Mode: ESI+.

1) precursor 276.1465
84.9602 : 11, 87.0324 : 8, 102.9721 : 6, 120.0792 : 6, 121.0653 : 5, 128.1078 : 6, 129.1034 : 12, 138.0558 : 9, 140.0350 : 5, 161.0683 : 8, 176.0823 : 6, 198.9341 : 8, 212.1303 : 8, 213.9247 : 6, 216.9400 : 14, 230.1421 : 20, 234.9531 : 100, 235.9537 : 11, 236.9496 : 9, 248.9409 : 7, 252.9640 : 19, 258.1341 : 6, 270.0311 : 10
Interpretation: Likely inorganic or metal-containing ion. Observed at 34 s.

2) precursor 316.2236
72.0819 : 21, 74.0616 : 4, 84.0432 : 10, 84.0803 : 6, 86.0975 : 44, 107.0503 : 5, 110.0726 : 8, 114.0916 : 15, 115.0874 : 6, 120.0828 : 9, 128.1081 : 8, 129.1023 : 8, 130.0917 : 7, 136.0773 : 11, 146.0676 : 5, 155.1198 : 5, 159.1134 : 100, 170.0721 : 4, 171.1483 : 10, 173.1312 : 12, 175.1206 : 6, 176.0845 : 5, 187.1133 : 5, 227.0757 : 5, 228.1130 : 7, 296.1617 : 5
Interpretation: Likely formula C15H29N3O4 ([M+H]+, ion C15H30N3O4+). This scan alone may not settle the call. Observed at 179 s.
Peak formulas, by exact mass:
  187.1133 = C13H15O+
  159.1134 = C7H15N2O2+
  155.1198 = C8H15N2O+
  136.0773 = C8H10NO+
  129.1023 = C6H13N2O+
  128.1081 = C7H14NO+
  120.0828 = C8H10N+
  115.0874 = C5H11N2O+
  114.0916 = C6H12NO+
  110.0726 = C5H8N3+
  107.0503 = C7H7O+
  86.0975 = C5H12N+
  84.0803 = C5H10N+
  74.0616 = C3H8NO+
  72.0819 = C4H10N+

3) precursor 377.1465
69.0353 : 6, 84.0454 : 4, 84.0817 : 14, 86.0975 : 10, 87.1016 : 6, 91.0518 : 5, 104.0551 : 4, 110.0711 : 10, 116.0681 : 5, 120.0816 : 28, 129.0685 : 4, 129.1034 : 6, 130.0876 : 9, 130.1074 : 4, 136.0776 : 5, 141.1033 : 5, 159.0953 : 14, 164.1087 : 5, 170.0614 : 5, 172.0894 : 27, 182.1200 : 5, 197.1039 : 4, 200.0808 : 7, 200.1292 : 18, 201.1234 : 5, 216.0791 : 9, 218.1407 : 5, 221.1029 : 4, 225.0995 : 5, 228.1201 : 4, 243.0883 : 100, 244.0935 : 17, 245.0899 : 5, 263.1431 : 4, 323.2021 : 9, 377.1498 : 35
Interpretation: Likely Riboflavin, Cc1cc2nc3c(=O)[nH]c(=O)nc-3n(CC(O)C(O)C(O)CO)c2cc1C (C17H20N4O6, [M+H]+). Class: Pteridines and derivatives. Observed at 195 s.
Chance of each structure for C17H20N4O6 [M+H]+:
  83% Riboflavin, Cc1cc2nc3c(=O)[nH]c(=O)nc-3n(CC(O)C(O)C(O)CO)c2cc1C
  17% other
Peak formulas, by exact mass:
  377.1498 = C17H21N4O6+ precursor
  263.1431 = C14H19N2O3+
  225.0995 = C9H13N4O3+
  216.0791 = C11H10N3O2+
  201.1234 = C9H17N2O3+
  182.1200 = C10H16NO2+
  170.0614 = C11H8NO+
  164.1087 = C10H14NO+
  141.1033 = C7H13N2O+
  136.0776 = C8H10NO+
  130.0876 = C6H12NO2+
  129.1034 = C6H13N2O+
  120.0816 = C8H10N+
  110.0711 = C5H8N3+
  91.0518 = C2H7N2O2+
  86.0975 = C5H12N+
  84.0817 = C5H10N+
  84.0454 = C4H6NO+
  69.0353 = C4H5O+

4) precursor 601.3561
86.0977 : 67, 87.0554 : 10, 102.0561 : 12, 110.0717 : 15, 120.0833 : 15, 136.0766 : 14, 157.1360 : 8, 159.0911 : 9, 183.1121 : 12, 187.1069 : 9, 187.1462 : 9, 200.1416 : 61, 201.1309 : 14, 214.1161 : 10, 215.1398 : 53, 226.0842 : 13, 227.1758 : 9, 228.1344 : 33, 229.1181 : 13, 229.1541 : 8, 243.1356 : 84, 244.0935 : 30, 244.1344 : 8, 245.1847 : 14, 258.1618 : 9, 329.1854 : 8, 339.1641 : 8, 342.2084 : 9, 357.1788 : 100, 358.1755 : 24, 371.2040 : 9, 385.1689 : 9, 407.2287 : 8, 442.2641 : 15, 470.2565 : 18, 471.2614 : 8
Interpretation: Tentative composition C27H49N6O9+. Observed at 225 s.
Chance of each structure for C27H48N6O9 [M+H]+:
  10% CCC(C)C(NC(=O)C(NC(=O)C(CC(C)C)NC(=O)C(CC(N)=O)NC(=O)C(N)CCC(=O)O)C(C)CC)C(=O)O
  4% CCC(C)C(N)C(=O)NCC(=O)NCC(=O)NC(CCC(=O)O)C(=O)NC(CC(C)C)C(=O)NC(CC(C)C)C(=O)O (in silico)
  3% CCC(C)C(NC(=O)C(NC(=O)C(CC(N)=O)NC(=O)C(NC(=O)C(N)CCC(=O)O)C(C)CC)C(C)CC)C(=O)O (in silico)
  83% other
Peak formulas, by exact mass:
  385.1689 = C11H25N6O9+
  358.1755 = C14H24N5O6+
  357.1788 = C15H25N4O6+
  258.1618 = C15H20N3O+
  244.1344 = C15H18NO2+
  244.0935 = C9H14N3O5+
  227.1758 = C12H23N2O2+
  226.0842 = C9H12N3O4+
  215.1398 = C10H19N2O3+
  200.1416 = C9H18N3O2+
  187.1462 = C9H19N2O2+
  157.1360 = C8H17N2O+
  136.0766 = C8H10NO+
  110.0717 = C5H8N3+
  102.0561 = C4H8NO2+
  87.0554 = C3H7N2O+
  86.0977 = C5H12N+

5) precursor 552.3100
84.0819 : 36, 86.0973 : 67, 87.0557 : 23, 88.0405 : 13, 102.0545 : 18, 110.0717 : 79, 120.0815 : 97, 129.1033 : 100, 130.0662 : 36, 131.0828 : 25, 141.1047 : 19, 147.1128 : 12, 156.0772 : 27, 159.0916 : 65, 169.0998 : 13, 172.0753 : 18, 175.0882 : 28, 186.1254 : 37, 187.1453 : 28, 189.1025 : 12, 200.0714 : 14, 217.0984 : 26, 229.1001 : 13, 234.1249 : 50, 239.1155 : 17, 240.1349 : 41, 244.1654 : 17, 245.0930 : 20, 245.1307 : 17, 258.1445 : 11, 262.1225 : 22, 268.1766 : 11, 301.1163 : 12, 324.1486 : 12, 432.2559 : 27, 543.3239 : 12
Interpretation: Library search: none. No confident formula. Small ions: 147.1128 C6H15N2O2+, 130.0662 C9H8N+, 120.0815 C8H10N+, 102.0545 C4H8NO2+, 88.0405 C3H6NO2+, 87.0557 C3H7N2O+, 86.0973 C5H12N+, 84.0819 C5H10N+. Often a marker: 130.0662 (indole methylene), 120.0815 (phenylalanine immonium), 86.0973 (leucine or isoleucine immonium); isomers are possible. Observed at 227 s.

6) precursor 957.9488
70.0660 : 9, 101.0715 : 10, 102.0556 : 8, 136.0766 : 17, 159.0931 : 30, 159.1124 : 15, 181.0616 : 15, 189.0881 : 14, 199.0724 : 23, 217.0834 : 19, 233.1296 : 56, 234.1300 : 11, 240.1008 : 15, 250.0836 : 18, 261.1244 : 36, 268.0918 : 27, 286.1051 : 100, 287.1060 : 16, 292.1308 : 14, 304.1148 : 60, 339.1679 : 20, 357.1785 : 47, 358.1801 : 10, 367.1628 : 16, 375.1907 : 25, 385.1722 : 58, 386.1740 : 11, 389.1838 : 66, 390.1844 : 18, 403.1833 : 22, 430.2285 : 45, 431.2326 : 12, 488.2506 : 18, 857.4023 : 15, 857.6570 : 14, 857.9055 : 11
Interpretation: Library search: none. No confident formula. Small ions: 102.0556 C4H8NO2+, 101.0715 C4H9N2O+, 70.0660 C4H8N+. Observed at 248 s.

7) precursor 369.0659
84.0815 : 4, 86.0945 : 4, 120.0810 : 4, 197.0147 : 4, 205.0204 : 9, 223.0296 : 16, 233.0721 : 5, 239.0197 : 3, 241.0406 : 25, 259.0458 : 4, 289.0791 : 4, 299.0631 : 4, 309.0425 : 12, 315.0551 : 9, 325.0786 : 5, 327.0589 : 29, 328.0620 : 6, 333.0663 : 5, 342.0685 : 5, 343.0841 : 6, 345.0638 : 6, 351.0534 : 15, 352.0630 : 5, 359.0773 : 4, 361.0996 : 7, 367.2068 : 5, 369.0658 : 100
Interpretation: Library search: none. Formula candidates: C15H15FN2O6P+ (score 0.29, explains 80%). Mass differences fit CO2 to 325.0786. Small ions: 84.0815 C5H10N+. Observed at 266 s.

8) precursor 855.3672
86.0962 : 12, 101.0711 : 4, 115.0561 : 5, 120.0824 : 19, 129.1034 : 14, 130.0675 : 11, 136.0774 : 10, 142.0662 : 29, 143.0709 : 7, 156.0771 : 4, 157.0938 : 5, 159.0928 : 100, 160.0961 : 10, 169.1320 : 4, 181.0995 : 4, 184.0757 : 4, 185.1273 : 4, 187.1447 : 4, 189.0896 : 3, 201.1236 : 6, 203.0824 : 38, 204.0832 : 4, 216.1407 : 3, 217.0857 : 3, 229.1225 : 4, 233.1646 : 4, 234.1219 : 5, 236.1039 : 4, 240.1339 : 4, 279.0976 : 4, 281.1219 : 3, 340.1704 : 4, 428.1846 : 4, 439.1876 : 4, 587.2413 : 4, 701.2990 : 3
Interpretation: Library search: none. No confident formula. Small ions: 142.0662 C10H8N+, 120.0824 C8H10N+, 86.0962 C5H12N+. Often a marker: 120.0824 (phenylalanine immonium); isomers are possible. Observed at 269 s.

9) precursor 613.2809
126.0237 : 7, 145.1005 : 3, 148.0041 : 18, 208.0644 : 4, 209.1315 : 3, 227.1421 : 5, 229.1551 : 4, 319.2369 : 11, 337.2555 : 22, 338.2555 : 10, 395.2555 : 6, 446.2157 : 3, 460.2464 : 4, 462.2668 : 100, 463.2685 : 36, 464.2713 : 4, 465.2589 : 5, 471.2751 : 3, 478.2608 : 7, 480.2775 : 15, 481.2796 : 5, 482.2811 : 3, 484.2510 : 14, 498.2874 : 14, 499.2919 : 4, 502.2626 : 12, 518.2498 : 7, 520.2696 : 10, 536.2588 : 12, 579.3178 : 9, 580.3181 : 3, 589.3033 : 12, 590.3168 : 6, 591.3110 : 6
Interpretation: Tentative composition C26H49N2O10S2+. Observed at 322 s.
Chance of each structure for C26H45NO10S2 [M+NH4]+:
  24% 3-Sulfocholyltaurine, CC(CCC(=O)NCCS(=O)(=O)O)C1CCC2C3C(O)CC4CC(OS(=O)(=O)O)CCC4(C)C3CC(O)C12C
  6% CC(CCC(=O)NCCS(=O)(=O)O)C1CCC2C3C(OS(=O)(=O)O)CC4CC(O)CCC4(C)C3CC(O)C12C
  70% other
Peak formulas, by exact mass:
  227.1421 = C11H19N2O3+
  208.0644 = C7H14NO4S+
  126.0237 = C2H8NO3S+

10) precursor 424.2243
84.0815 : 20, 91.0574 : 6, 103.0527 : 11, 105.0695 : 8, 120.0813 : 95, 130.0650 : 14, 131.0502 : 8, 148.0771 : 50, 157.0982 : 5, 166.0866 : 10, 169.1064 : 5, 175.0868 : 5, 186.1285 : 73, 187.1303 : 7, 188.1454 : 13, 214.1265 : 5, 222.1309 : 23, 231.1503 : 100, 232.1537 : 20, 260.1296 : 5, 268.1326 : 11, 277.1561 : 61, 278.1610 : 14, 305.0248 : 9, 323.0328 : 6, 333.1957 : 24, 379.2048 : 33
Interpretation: Likely formula C24H29N3O4 ([M+H]+, ion C24H30N3O4+). Class: Carboxylic acids and derivatives. Observed at 344 s.
Peak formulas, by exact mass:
  379.2048 = C23H27N2O3+
  277.1561 = C15H21N2O3+
  260.1296 = C15H18NO3+
  231.1503 = C14H19N2O+
  222.1309 = C16H16N+
  188.1454 = C13H18N+
  186.1285 = C13H16N+
  175.0868 = C10H11N2O+
  166.0866 = C9H12NO2+
  157.0982 = C7H13N2O2+
  148.0771 = C9H10NO+
  131.0502 = C9H7O+
  130.0650 = C9H8N+
  120.0813 = C8H10N+
  105.0695 = C8H9+
  84.0815 = C5H10N+

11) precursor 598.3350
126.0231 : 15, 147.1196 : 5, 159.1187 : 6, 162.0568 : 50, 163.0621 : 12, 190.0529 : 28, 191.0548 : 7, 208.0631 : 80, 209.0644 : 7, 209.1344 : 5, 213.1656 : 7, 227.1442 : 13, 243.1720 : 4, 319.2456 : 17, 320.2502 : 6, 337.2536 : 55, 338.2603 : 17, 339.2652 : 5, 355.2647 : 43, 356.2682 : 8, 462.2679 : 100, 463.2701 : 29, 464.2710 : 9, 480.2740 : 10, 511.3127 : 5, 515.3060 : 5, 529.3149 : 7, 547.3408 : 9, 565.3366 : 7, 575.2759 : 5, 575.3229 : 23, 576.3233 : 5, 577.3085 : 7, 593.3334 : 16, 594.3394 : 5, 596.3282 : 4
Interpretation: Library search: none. Formula candidates: C27H53NO11P+ (score 0.10, explains 85%). Small ions: 159.1187 C12H15+. Observed at 368 s.

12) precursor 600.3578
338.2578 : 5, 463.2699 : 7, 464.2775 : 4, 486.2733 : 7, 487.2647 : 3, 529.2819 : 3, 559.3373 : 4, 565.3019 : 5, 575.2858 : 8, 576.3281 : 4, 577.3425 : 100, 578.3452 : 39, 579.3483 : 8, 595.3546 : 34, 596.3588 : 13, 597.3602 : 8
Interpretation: Tentative composition C34H50NO8+. Another ion of the same compound would help confirm this. Some main peaks are unassigned, so the spectrum may be mixed. Observed at 399 s.

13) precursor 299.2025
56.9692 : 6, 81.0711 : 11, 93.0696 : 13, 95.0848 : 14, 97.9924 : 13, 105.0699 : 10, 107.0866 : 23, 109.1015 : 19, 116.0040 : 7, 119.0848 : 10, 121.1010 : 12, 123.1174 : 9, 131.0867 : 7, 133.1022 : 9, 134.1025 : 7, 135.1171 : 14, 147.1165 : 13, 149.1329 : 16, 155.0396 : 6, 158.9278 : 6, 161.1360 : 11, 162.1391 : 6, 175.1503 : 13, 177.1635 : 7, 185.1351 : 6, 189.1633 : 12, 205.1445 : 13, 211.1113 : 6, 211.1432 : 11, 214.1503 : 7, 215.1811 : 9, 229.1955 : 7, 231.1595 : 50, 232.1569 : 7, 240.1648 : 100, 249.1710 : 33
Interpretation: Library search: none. No confident formula. Small ions: 133.1022 C10H13+, 131.0867 C10H11+, 107.0866 C8H11+, 81.0711 C6H9+. Observed at 449 s.

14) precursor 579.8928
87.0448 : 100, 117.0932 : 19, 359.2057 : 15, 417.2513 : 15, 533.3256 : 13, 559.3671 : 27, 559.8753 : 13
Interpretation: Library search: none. No confident formula. Small ions: 117.0932 C6H13O2+, 87.0448 C4H7O2+. Observed at 539 s.

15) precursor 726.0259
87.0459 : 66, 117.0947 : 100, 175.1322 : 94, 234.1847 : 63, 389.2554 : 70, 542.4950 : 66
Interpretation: Tentative composition C26H30Br2N7O4S2+. This scan alone may not settle the call. Some main peaks are unassigned, so the spectrum may be mixed. Observed at 564 s.

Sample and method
Source: Mus musculus
Mass spectrometer: maXis
Preparation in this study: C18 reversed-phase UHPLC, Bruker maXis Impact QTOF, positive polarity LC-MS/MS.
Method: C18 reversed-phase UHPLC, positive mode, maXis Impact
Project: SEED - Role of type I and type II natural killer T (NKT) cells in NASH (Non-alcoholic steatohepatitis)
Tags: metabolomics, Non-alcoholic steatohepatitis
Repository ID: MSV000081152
